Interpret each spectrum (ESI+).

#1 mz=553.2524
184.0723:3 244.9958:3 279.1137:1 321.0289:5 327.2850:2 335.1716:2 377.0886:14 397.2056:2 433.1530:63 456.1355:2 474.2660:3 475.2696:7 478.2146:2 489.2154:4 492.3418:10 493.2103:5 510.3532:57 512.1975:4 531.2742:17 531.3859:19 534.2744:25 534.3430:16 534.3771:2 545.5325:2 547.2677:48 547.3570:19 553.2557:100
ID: Tentative composition C33H38NaO6+. Another ion of the same compound would help confirm this. Much of the strong signal is not assigned to this ion. Retention time: 2.1 min.

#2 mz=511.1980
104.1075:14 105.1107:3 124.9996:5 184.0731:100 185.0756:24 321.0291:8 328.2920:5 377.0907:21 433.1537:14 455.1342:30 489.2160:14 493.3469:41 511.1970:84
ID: Mass differences fit C4H8 to 455.1342, C6H6 to 433.1537. Fragments with one fitting formula: 104.1075 C5H14NO+. Retention time: 2.1 min.

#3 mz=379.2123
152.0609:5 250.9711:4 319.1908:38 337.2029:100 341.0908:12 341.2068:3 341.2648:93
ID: Mass differences fit C2H2O to 337.2029, C2H4O2 to 319.1908. Retention time: 1.9 min.

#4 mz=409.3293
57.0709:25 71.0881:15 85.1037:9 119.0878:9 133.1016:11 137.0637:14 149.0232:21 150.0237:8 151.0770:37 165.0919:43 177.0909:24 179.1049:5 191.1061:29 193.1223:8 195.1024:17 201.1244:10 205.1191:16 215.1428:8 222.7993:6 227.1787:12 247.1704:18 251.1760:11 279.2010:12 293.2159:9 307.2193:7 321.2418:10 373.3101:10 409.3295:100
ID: Mass differences fit 2 H2O to 373.3101. Fragments with one fitting formula: 165.0919 C10H13O2+, 133.1016 C10H13+, 57.0709 C4H9+. Retention time: 2.0 min.

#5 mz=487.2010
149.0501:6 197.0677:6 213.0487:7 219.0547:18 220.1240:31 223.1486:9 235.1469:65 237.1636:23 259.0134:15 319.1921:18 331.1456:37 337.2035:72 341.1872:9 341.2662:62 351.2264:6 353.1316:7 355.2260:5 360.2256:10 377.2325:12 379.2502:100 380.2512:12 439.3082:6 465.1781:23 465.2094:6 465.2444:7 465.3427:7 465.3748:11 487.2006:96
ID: Ranked ion formulas (unconfirmed): C23H37O7P2+ (79% of fragment height). Retention time: 2.0 min.

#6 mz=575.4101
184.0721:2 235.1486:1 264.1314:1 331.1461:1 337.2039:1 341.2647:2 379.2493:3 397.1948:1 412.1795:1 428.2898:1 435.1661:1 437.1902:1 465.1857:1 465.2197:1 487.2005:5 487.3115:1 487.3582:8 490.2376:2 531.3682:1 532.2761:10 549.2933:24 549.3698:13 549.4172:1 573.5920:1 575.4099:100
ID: Tentative composition C29H60NaO9+. Another ion of the same compound would help confirm this. Retention time: 2.0 min.

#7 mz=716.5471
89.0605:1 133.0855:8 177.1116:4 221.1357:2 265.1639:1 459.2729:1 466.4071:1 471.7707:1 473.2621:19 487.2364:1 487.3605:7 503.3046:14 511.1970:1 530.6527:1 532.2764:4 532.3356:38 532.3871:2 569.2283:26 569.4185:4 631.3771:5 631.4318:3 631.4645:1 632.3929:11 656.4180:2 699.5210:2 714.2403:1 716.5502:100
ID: Tentative composition C36H78NO12+. This scan alone may not settle the call. Retention time: 2.2 min.

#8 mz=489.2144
147.0202:14[C5H8O3P+] 165.0303:9[C5H10O4P+] 175.0149:4 241.0618:3 321.0286:42[C11H15O7P2+ (C12H24 lost)] 377.0911:100[C15H23O7P2+ (C8H16 lost)] 399.3065:26 433.1532:64[C19H31O7P2+ (C4H8 lost)] 437.1490:4 489.2155:58[C23H39O7P2+ precursor]
ID: Tentative composition C23H39O7P2+. Another ion of the same compound would help confirm this. Retention time: 2.1 min.

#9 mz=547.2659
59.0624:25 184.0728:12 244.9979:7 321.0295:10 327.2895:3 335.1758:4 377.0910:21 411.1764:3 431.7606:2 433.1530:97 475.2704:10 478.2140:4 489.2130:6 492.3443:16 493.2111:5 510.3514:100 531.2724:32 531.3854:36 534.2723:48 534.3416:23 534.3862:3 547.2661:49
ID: Tentative composition C25H45N2O7P2+. Another ion of the same compound would help confirm this. Much of the strong signal is not assigned to this ion. Retention time: 2.1 min.

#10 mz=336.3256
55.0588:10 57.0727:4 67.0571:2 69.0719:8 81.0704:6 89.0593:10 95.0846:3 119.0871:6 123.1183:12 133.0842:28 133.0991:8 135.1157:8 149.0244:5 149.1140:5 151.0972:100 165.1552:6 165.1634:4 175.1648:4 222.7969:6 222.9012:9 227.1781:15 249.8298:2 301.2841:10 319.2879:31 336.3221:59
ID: Fragments with one fitting formula: 89.0593 C4H9O2+, 81.0704 C6H9+. Retention time: 2.0 min.

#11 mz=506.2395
147.0195:5[C5H8O3P+] 165.0297:2 223.0520:3 239.1487:33 271.2047:3 279.1135:4 321.0277:25[C11H15O7P2+ (C12H27N lost)] 335.1768:9 374.3008:4 377.0909:80[C15H23O7P2+ (C8H19N lost)] 421.3510:13 433.1535:100[C19H31O7P2+ (C4H11N lost)] 438.2961:3 438.3770:28 489.2159:80[C23H39O7P2+ (NH3 lost)] 506.2406:15[C23H42NO7P2+ precursor]
ID: Likely formula C23H38O7P2 ([M+NH4]+, ion C23H42NO7P2+). Retention time: 2.1 min.
Chance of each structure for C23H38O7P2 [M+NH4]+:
CC(C)(C)c1cc(C(C)(C)C)c(OP2OCC3(CO2)COP(=O)(O)OC3)c(C(C)(C)C)c1 (in silico) 0.18
something else 0.82

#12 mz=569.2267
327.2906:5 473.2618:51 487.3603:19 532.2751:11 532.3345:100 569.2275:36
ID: Tentative composition C33H38KO6+. Another ion of the same compound would help confirm this. Much of the strong signal is not assigned to this ion. Retention time: 2.2 min.

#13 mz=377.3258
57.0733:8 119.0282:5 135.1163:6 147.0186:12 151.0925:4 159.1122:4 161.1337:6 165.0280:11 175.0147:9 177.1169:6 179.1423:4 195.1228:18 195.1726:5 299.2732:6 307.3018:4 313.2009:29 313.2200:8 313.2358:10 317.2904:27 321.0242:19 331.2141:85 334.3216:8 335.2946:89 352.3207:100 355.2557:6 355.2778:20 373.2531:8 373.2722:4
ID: Tentative composition C21H45O5+. This scan alone may not settle the call. Much of the strong signal is not assigned to this ion. Retention time: 2.2 min.

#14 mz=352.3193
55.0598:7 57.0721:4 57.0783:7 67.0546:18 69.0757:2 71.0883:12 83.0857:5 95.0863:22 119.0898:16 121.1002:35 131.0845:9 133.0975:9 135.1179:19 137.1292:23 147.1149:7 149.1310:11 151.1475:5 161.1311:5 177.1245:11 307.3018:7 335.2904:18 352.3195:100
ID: The ion is C22H42NO2+. Retention time: 2.2 min.

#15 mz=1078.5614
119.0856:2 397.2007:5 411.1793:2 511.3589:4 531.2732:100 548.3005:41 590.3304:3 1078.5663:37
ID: Tentative composition C66H80NO12+. Another ion of the same compound would help confirm this. Much of the strong signal is not assigned to this ion. Retention time: 2.2 min.

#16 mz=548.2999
119.0858:35[C9H11+] 133.0648:8[C9H9O+] 263.1276:12[C15H19O4+] 307.1169:4[C16H19O6+] 397.2004:12[C24H29O5+ (C9H13NO lost)] 411.1791:6[C24H27O6+ (C9H15N lost)] 482.4025:3 531.2718:100[C33H39O6+ (NH3 lost)] 548.2994:20[C33H42NO6+ precursor]
ID: Likely formula C33H38O6 ([M+NH4]+, ion C33H42NO6+). Retention time: 2.2 min.

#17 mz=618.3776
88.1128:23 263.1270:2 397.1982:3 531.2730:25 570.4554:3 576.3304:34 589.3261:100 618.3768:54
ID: Mass differences fit C3H6 to 576.3304. Fragments with one fitting formula: 88.1128 C5H14N+. Retention time: 2.1 min.

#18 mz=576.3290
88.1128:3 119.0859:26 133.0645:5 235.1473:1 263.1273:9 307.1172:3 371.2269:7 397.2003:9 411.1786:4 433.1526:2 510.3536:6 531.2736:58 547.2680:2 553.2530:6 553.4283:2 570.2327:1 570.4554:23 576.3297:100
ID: Mass differences fit C2H7N to 531.2736. Fragments with one fitting formula: 119.0859 C9H11+, 88.1128 C5H14N+. Retention time: 2.1 min.

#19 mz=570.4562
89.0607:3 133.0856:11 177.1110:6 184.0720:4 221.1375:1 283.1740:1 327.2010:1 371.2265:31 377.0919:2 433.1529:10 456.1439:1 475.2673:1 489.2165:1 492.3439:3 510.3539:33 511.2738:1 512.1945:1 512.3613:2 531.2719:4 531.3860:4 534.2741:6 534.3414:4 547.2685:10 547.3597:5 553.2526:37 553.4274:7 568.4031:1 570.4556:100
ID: Likely formula C29H60O9 ([M+NH4]+, ion C29H64NO9+). Retention time: 2.1 min.

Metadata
Organism or sample type: Homo sapiens
Study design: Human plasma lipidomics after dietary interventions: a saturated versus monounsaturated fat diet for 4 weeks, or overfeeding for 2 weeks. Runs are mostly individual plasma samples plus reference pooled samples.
Material: plasma
Dataset: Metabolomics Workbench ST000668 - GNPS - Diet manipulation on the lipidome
